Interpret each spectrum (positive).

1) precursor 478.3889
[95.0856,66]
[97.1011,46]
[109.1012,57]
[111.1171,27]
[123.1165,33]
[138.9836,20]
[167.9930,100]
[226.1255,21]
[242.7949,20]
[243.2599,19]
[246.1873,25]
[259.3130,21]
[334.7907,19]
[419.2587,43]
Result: Best ion formula, uncertain: C29H52NO4+. RT 60.0 min.

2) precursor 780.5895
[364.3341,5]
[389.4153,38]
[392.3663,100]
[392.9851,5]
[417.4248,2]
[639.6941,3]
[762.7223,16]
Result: Likely the lipid PE 40:3 (C45H84NO8P, [M+H-H2O]+). RT 60.0 min.
Annotated peaks: 389.4153 C28H53+

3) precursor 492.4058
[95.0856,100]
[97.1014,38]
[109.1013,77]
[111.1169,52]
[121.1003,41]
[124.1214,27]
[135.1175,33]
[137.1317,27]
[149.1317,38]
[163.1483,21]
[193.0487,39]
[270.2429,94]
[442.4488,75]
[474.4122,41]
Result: Low-mass fragments fit 163.1483 C12H19+, 135.1175 C10H15+, 111.1169 C8H15+, 109.1013 C8H13+, 97.1014 C7H13+, 95.0856 C7H11+. Candidate ion formulas, none certain: C30H54NO4+ (score 0.44, explains 62%). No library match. RT 60.3 min.

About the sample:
Source: Mus musculus; MERS coronavirus
Acquired on: LTQ Orbitrap Velos
Treatment: icMERS-CoV MA1 infection, 5x10^4 pfu
Method: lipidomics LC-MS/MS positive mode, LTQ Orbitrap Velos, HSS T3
Dose: 5x10^4 pfu
Strain: C57BL/6J-hDPP4
Material: lung
Time: day 7
Title: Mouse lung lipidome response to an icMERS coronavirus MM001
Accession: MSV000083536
